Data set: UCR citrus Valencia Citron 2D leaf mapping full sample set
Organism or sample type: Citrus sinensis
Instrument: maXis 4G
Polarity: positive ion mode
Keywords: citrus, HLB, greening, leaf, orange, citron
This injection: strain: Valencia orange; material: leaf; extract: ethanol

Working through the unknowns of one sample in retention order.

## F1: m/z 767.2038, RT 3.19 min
#1 85.0257;29.3
#2 97.0261;10.8
#3 109.0263;19.8
#4 145.0107;11.7
#5 145.0312;17.1
#6 177.0514;22.5
#7 201.0073;10.4
#8 269.2084;10.4 "C16H29O3+"
#9 271.0840;18.9
#10 289.0494;15.8
#11 289.0863;24.8 "C19H13O3+"
#12 295.0905;10.8
#13 302.0405;23.0
#14 303.0670;9.5
#15 317.0646;100.0 "C16H13O7+"
#16 318.0697;18.9
#17 347.0108;10.8 "C8H11O15+"
#18 359.0509;12.6
#19 410.1060;9.9
#20 413.1349;12.6 "C26H21O5+"
#21 601.3024;15.3
#22 663.9756;13.5
What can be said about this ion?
Ion C34H39O20+, likely [M+H]+ of C34H38O20; structure open. This scan alone may not settle the call. Estimated probability 0.81.
Chance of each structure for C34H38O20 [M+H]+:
COc1cc(-c2oc3cc(O)cc(O)c3c(=O)c2OC2OC(COC(=O)CC(C)(O)CC(=O)O)C(O)C(O)C2OC2OC(C)C(=O)C(O)C2O)ccc1O (in silico) (10%)
none of these (90%)

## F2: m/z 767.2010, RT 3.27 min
#1 97.0253;33.6
#2 105.0674;11.4
#3 121.0305;13.6
#4 127.0343;50.0
#5 145.0480;25.0 "C6H9O4+"
#6 163.0643;13.6
#7 187.0563;10.5
#8 189.1011;10.5
#9 203.0104;13.2
#10 207.0672;12.7
#11 253.0498;13.6 "C15H9O4+"
#12 271.0815;13.6 "C12H15O7+"
#13 283.0583;12.3 "C16H11O5+"
#14 302.0461;11.4
#15 304.0978;10.5
#16 312.1301;10.9
#17 317.0661;100.0 "C16H13O7+"
#18 318.0760;25.5
#19 493.7683;14.6
#20 654.0444;15.5
#21 719.5604;10.9
#22 763.3734;14.1
Which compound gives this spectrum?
Ion C34H39O20+, likely [M+H]+ of C34H38O20; structure open. This scan alone may not settle the call. Estimated probability 0.73.

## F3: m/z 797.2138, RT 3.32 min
#1 127.0364;20.8
#2 145.0488;21.4 "C6H9O4+"
#3 163.0569;4.0
#4 271.0717;7.5
#5 307.1073;6.0
#6 332.0540;11.7
#7 347.0742;100.0 "C17H15O8+"
#8 348.0791;12.9
#9 433.1073;4.1 "C28H17O5+"
#10 572.7268;4.4
#11 775.0044;4.1
Which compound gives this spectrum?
Ion C35H41O21+, likely [M+H]+ of C35H40O21; structure open. Estimated probability 0.84.

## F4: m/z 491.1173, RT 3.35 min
#1 105.0301;5.2
#2 135.0822;4.3
#3 145.0291;13.7 "C9H5O2+"
#4 146.0286;6.2
#5 147.0439;4.8 "C9H7O2+"
#6 149.0581;8.8 "C9H9O2+"
#7 155.0304;5.8
#8 162.0303;4.5
#9 177.0526;100.0 "C10H9O3+"
#10 178.0557;13.6
#11 191.1399;4.1
#12 241.9978;4.1
#13 297.0663;5.7
#14 388.2412;5.5
#15 491.1151;4.6 "precursor"
Which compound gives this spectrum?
Best ion formula, uncertain: C23H23O12+. This scan alone may not settle the call. Estimated probability 0.90.

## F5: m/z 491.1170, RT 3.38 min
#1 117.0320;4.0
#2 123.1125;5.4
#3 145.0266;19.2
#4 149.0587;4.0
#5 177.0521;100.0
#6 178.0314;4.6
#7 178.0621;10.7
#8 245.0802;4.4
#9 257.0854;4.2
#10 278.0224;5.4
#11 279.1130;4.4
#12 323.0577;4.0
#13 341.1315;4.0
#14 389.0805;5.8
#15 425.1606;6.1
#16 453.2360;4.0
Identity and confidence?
Best ion formula, uncertain: C23H23O12+. This scan alone may not settle the call. Much of the strong signal is not assigned to this ion.

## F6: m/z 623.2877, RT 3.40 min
#1 119.0859;5.4 "C9H11+"
#2 171.1167;6.2 "C13H15+"
#3 177.0536;5.0 "C10H9O3+"
#4 177.0747;5.8 "C7H13O5+"
#5 181.0750;5.4
#6 195.1022;4.7 "C11H15O3+"
#7 207.1356;11.6 "C13H19O2+"
#8 208.1358;5.2
#9 268.9220;5.4
#10 281.0555;5.8
#11 281.1747;100.0 "C16H25O4+"
#12 282.1795;20.9
#13 283.1758;5.4 "C12H27O7+"
#14 283.7984;5.2
#15 327.0189;5.2
#16 333.0611;5.0
#17 344.2775;5.2
#18 443.2413;9.9
#19 539.9995;8.2
#20 605.2742;6.0 "C32H45O9S+"
#21 621.1938;6.0
#22 621.3085;10.3
Identity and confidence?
Best ion formula, uncertain: C32H47O10S+. Estimated probability 0.55.

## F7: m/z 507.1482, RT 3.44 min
#1 127.0525;8.4 "C10H7+"
#2 145.0272;8.4 "C9H5O2+"
#3 158.9969;6.7
#4 161.1015;7.3
#5 162.0319;5.9
#6 177.0520;22.9
#7 188.0342;6.1
#8 213.0417;5.7
#9 240.0357;5.9
#10 277.0336;6.7 "C13H9O7+"
#11 284.0666;31.9
#12 311.1538;6.1
#13 312.0625;9.9
#14 330.0724;26.6
#15 331.0757;6.1
#16 345.0938;100.0 "C18H17O7+"
#17 346.0650;9.2
#18 346.0994;47.2
#19 347.1170;7.3
#20 407.9829;5.7
#21 412.0889;7.3
#22 507.1443;25.4 "precursor"
Best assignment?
Ion C24H27O12+, likely [M+H]+ of C24H26O12; structure open. Estimated probability 0.79.

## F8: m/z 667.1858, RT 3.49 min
#1 105.0311;16.5
#2 138.0651;16.0
#3 181.0828;11.5
#4 183.0874;15.0
#5 192.0739;10.5
#6 229.0483;15.0 "C13H9O4+"
#7 257.0423;11.0 "C14H9O5+"
#8 268.8742;11.0
#9 279.0396;10.0
#10 328.0558;10.0
#11 345.0899;14.5 "C25H13O2+"
#12 346.0808;20.0
#13 361.0920;100.0 "C18H17O8+"
#14 361.2012;15.0 "C21H29O5+"
#15 362.0933;43.0
#16 362.1349;13.0
#17 385.0058;11.0 "C14H9O13+"
#18 414.8554;15.0
#19 469.1712;10.5 "C22H29O11+"
#20 503.1862;12.5 "C26H31O10+"
#21 559.0753;9.5
#22 639.3424;10.5
Best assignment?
Best ion formula, uncertain: C30H35O17+. Estimated probability 0.80.
Chance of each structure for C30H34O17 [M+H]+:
Sudachiin C, COc1cc(-c2cc(=O)c3c(O)c(OC)c(OC4OC(COC(=O)CC(C)(O)COC=O)C(O)C(O)C4O)c(OC)c3o2)ccc1O (14%)
Sudachiin B, COc1cc(-c2cc(=O)c3c(O)c(OC)c(O)c(OC)c3o2)ccc1OC1OC(COC(=O)CC(C)(O)COC=O)C(O)C(O)C1O (7%)
COc1cc(-c2cc(=O)c3c(O)c(OC)c(OC(=O)CC(C)(O)CC(=O)O)c(OC)c3o2)ccc1OC1OC(CO)C(O)C(O)C1O (6%)
COc1cc(-c2cc(=O)c3c(O)c(OC)c(OC4OC(COC(=O)CC(C)(O)CC(=O)O)C(O)C(O)C4O)c(OC)c3o2)ccc1O (4%)
COC(=O)CC(C)(O)CC(=O)OCC1OC(Oc2c(-c3ccc(O)c(OC)c3)oc3c(OC)c(O)cc(O)c3c2=O)C(O)C(O)C1O (4%)
none of these (65%)

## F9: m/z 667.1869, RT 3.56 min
#1 127.0371;10.2
#2 145.0485;6.1 "C6H9O4+"
#3 149.0596;7.4 "C9H9O2+"
#4 187.0544;8.2
#5 200.0978;8.2
#6 223.0067;8.4 "C6H7O9+"
#7 236.1595;6.1
#8 245.0368;6.9
#9 265.2511;6.4
#10 300.0682;18.4
#11 301.0721;8.4
#12 302.0415;9.2
#13 304.0551;6.9
#14 319.0751;6.9
#15 320.9360;6.1
#16 346.0716;24.3
#17 361.0914;100.0 "C18H17O8+"
#18 362.0966;24.8
#19 417.0390;8.4
#20 535.0767;7.9
#21 551.6477;11.8
#22 581.3021;7.7
What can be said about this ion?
Ion C30H35O17+, likely [M+H]+ of C30H34O17; structure open. Estimated probability 0.88.
Chance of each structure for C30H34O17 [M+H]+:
COc1cc(-c2cc(=O)c3c(O)c(OC)c(OC(=O)CC(C)(O)CC(=O)O)c(OC)c3o2)ccc1OC1OC(CO)C(O)C(O)C1O (9%)
Sudachiin B, COc1cc(-c2cc(=O)c3c(O)c(OC)c(O)c(OC)c3o2)ccc1OC1OC(COC(=O)CC(C)(O)COC=O)C(O)C(O)C1O (8%)
COc1cc(-c2cc(=O)c3c(O)c(OC)c(OC4OC(COC(=O)CC(C)(O)CC(=O)O)C(O)C(O)C4O)c(OC)c3o2)ccc1O (6%)
Sudachiin C, COc1cc(-c2cc(=O)c3c(O)c(OC)c(OC4OC(COC(=O)CC(C)(O)COC=O)C(O)C(O)C4O)c(OC)c3o2)ccc1O (4%)
none of these (73%)

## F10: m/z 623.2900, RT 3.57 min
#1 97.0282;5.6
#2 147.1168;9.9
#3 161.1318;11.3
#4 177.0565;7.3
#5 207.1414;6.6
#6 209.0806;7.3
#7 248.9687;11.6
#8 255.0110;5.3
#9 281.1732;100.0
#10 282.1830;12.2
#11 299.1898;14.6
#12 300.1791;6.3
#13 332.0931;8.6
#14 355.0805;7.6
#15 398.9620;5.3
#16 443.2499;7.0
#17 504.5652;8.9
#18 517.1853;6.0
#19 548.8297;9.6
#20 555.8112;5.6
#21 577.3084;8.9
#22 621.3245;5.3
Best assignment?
Fragments with one fitting formula: 161.1318 C12H17+, 147.1168 C11H15+. No confident formula. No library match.

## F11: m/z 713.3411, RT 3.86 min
#1 120.0619;5.4
#2 125.0708;11.0 "C6H9N2O+"
#3 159.0904;20.5 "C10H11N2+"
#4 167.1249;7.0
#5 207.1031;6.3
#6 212.1384;15.1 "C10H18N3O2+"
#7 256.1447;14.1 "C15H18N3O+"
#8 284.1370;17.5
#9 335.1716;6.3
#10 369.1689;7.2
#11 381.1907;11.0
#12 401.1159;6.5
#13 402.2166;6.7 "C25H28N3O2+"
#14 441.1870;5.8
#15 545.2510;6.5
#16 585.2763;8.1
#17 588.2985;9.7
#18 685.3109;5.9 "C35H41N8O7+"
#19 685.3480;22.7 "C36H45N8O6+"
#20 686.3536;14.2
#21 705.3257;5.9
#22 713.3399;100.0 "precursor"
Which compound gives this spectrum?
Ion C37H45N8O7+, likely [M+H]+ of C37H44N8O7; structure open. This scan alone may not settle the call. Estimated probability 0.83.
Chance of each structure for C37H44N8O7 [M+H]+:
CC1NC(=O)CNC(=O)CNC(=O)C(Cc2ccccc2)NC(=O)C(Cc2c[nH]c3ccccc23)NC(=O)C2CCCN2C(=O)C2CCCN2C1=O (in silico) (17%)
none of these (83%)

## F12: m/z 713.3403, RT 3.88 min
#1 120.0887;4.6
#2 125.0692;12.4
#3 126.0532;4.8
#4 159.0909;41.4 "C10H11N2+"
#5 170.0574;5.0
#6 212.1369;6.2
#7 244.1095;4.6
#8 256.1440;21.3 "C15H18N3O+"
#9 261.1385;4.6 "C18H17N2+"
#10 262.1211;8.3 "C18H16NO+"
#11 284.1359;8.5
#12 301.1554;5.6
#13 353.1772;5.1
#14 353.2023;4.7
#15 381.1914;6.4
#16 459.2378;5.4
#17 528.2591;7.0
#18 588.2917;8.4
#19 649.0059;4.7
#20 685.3401;24.7 "C36H45N8O6+"
#21 686.3458;15.7
#22 713.3414;100.0 "precursor"
Best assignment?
Ion C37H45N8O7+, likely [M+H]+ of C37H44N8O7; structure open. Class: Carboxylic acids and derivatives. This scan alone may not settle the call. Estimated probability 0.91.
Chance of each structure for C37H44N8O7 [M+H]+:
CC1NC(=O)CNC(=O)CNC(=O)C(Cc2ccccc2)NC(=O)C(Cc2c[nH]c3ccccc23)NC(=O)C2CCCN2C(=O)C2CCCN2C1=O (in silico) (19%)
none of these (81%)

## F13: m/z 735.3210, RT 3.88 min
#1 130.0638;6.2 "C9H8N+"
#2 167.0691;5.2 "C9H11O3+"
#3 223.0919;6.0
#4 262.1074;4.0
#5 279.1022;4.6
#6 294.1291;4.0
#7 344.1162;4.6
#8 375.1862;6.4
#9 376.1501;5.9
#10 383.6792;7.3
#11 486.2061;4.6
#12 503.1869;4.5
#13 522.6299;4.3
#14 578.7647;4.0
#15 636.2917;5.7
#16 687.3452;4.4
#17 707.3182;5.2
#18 708.3225;5.9
#19 731.3490;5.9
#20 732.1255;5.5
#21 732.3016;6.0
#22 735.3232;100.0 "precursor"
Identity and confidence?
Ion C37H44N8NaO7+, likely [M+Na]+ of C37H44N8O7; structure open. This ion alone may not settle the call. Estimated probability 0.81.

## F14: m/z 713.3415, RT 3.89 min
#1 120.0788;3.8
#2 125.0694;6.4
#3 130.0650;3.5 "C9H8N+"
#4 132.0824;6.6
#5 159.0884;23.1
#6 167.1150;4.1
#7 177.1360;5.2
#8 256.1435;4.9 "C15H18N3O+"
#9 284.1363;19.6
#10 285.1441;7.9
#11 381.1925;7.2
#12 398.2185;4.3
#13 403.1750;3.8
#14 430.2107;5.4
#15 528.2593;6.7
#16 529.2601;3.5
#17 588.2946;5.3
#18 616.2811;5.8 "C32H38N7O6+"
#19 685.3500;20.2
#20 686.3425;11.3
#21 687.3485;4.7
#22 713.3431;100.0 "precursor"
Annotation?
Ion C37H45N8O7+, likely [M+H]+ of C37H44N8O7; structure open. This scan alone may not settle the call. Estimated probability 0.90.
Chance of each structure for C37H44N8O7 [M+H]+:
CC1NC(=O)CNC(=O)CNC(=O)C(Cc2ccccc2)NC(=O)C(Cc2c[nH]c3ccccc23)NC(=O)C2CCCN2C(=O)C2CCCN2C1=O (in silico) (17%)
none of these (83%)

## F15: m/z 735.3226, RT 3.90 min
#1 130.0629;7.5 "C7H9NNa+"
#2 153.1429;2.8
#3 159.0907;2.8 "C10H11N2+"
#4 221.1116;3.0
#5 375.1791;3.2
#6 376.1443;13.9
#7 376.1760;4.7
#8 383.1585;3.2
#9 383.6714;4.3
#10 384.1635;5.0
#11 446.2116;3.8
#12 474.0959;3.0 "C27H17NNaO6+"
#13 513.0654;3.2
#14 522.2340;3.0
#15 636.2944;3.6 "C35H38N7O5+"
#16 664.2820;3.0
#17 707.3353;6.1
#18 715.3448;4.9
#19 732.3126;7.2
#20 732.3511;4.3
#21 732.8137;4.9
#22 735.3211;100.0 "precursor"
What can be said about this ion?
Ion C37H44N8NaO7+, likely [M+Na]+ of C37H44N8O7; structure open. This ion alone may not settle the call. Estimated probability 0.89.

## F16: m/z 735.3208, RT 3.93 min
#1 81.0314;5.6 "C3H6NaO+"
#2 130.0668;4.5
#3 145.0474;6.4
#4 147.0293;4.8
#5 221.0659;5.8
#6 229.0429;4.2
#7 326.1348;7.2
#8 332.1311;4.2
#9 340.1429;5.8
#10 368.1295;4.6
#11 376.1446;15.2
#12 376.6826;5.9
#13 416.1203;4.6
#14 429.2531;5.6
#15 512.1295;4.3
#16 636.2787;5.9
#17 643.3121;5.9
#18 707.3303;4.3 "C36H44N8NaO6+"
#19 708.3329;6.1
#20 731.3732;6.9
#21 732.3580;7.7
#22 735.3195;100.0 "precursor"
Which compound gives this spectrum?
Best ion formula, uncertain: C37H44N8NaO7+. This ion alone may not settle the call. Estimated probability 0.74.

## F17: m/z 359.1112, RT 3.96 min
#1 105.0340;1.2 "C7H5O+"
#2 162.0655;1.7
#3 163.0725;2.5
#4 176.0931;1.2
#5 212.0787;1.2
#6 266.9220;1.2
#7 282.0542;1.6
#8 284.9416;2.0
#9 298.0440;1.6
#10 298.0809;8.6
#11 299.0519;2.2 "C16H11O6+"
#12 299.0925;1.2 "C17H15O5+"
#13 312.9402;1.2
#14 320.7193;1.5
#15 326.0785;13.1
#16 327.0670;1.6
#17 327.0826;1.7
#18 328.0854;1.8
#19 329.0655;2.6 "C17H13O7+"
#20 344.0884;13.9
#21 345.0970;2.8 "C18H17O7+"
#22 359.1121;100.0 "precursor"
What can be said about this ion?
Ion C19H19O7+, likely [M+H]+ of C19H18O7; structure open. Class: Flavonoids. Estimated probability 0.81.
Chance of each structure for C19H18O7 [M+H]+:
3'-Hydroxy-4',5',7,8-tetramethoxyflavone, COc1cc(-c2cc(=O)c3ccc(OC)c(OC)c3o2)cc(O)c1OC (9%)
4-(3-hydroxy-4-methoxyphenyl)-5,6,7-trimethoxychromen-2-one, COc1ccc(-c2cc(=O)oc3cc(OC)c(OC)c(OC)c23)cc1O (8%)
8-Hydroxy-5,7,3',4'-tetramethoxy-4-phenylcoumarin, COc1ccc(-c2cc(=O)oc3c(O)c(OC)cc(OC)c23)cc1OC (5%)
Belamcandin, COc1ccc(-c2coc3cc(OC)c(OC)c(O)c3c2=O)cc1OC (4%)
none of these (74%)

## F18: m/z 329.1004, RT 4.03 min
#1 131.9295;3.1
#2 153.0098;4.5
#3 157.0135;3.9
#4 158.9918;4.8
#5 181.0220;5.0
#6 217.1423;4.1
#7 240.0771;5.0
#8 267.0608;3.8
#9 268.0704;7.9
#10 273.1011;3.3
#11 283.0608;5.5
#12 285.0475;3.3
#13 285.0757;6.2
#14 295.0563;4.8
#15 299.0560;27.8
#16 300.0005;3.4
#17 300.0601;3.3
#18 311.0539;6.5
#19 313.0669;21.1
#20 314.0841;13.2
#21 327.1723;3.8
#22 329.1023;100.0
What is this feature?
Ion C18H17O6+, likely [M+H]+ of C18H16O6; structure open.

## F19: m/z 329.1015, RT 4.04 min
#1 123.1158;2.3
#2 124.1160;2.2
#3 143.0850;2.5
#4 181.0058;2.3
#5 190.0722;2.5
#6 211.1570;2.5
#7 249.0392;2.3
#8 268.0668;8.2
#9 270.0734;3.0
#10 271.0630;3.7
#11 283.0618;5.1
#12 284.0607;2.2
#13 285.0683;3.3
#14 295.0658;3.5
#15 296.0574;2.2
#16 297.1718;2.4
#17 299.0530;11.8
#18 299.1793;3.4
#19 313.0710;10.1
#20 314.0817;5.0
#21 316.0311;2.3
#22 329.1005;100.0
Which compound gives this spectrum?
Ion C18H17O6+, likely [M+H]+ of C18H16O6; structure open.

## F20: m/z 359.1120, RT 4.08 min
#1 160.0463;2.5
#2 163.0735;4.5
#3 181.0616;4.0
#4 201.0783;2.7
#5 201.1416;2.5
#6 213.0905;2.9 "C14H13O2+"
#7 271.0891;2.4
#8 285.0988;2.8
#9 297.0708;3.2
#10 298.0900;5.1
#11 301.0715;18.5 "C16H13O6+"
#12 302.0744;4.3
#13 325.0616;3.8
#14 326.0770;37.1
#15 327.0552;4.0
#16 329.0194;2.8
#17 329.0661;12.2 "C17H13O7+"
#18 330.0686;6.7
#19 344.0861;9.1
#20 344.1562;3.0
#21 357.2329;2.9
#22 359.1105;100.0 "precursor"
What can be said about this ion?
Ion C19H19O7+, likely [M+H]+ of C19H18O7; structure open. Estimated probability 0.80.
Chance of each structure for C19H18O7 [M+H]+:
8-C-Methyl-6-hydroxykaempferol 3,6,7-trimethyl ether, COc1c(OC)c(O)c2c(=O)c(OC)c(-c3ccc(O)cc3)oc2c1C (6%)
8-hydroxy-3-methoxy-2-(3,4,5-trimethoxyphenyl)chromen-4-one, COc1cc(-c2oc3c(O)cccc3c(=O)c2OC)cc(OC)c1OC (4%)
none of these (90%)

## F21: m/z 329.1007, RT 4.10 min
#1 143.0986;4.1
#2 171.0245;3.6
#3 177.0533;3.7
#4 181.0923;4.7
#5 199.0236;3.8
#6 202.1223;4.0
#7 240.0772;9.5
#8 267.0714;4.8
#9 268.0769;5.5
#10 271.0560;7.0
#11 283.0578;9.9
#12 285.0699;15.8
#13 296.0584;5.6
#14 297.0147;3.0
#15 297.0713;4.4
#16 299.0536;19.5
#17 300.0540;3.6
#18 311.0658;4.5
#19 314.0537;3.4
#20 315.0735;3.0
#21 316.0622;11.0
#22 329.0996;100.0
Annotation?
Ion C18H17O6+, likely [M+H]+ of C18H16O6; structure open.

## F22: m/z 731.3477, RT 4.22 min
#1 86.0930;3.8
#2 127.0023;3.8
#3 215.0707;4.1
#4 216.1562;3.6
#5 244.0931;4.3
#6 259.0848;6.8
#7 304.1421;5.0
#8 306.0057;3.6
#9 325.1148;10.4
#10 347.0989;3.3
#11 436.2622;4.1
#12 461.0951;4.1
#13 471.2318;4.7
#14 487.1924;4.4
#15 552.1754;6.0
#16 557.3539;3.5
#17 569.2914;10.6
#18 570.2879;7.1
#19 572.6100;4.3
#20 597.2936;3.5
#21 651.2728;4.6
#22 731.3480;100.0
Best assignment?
Neutral losses: C6H10O5 to 569.2914. Fragments with one fitting formula: 127.0023 C5H3O4+. No confident formula. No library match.
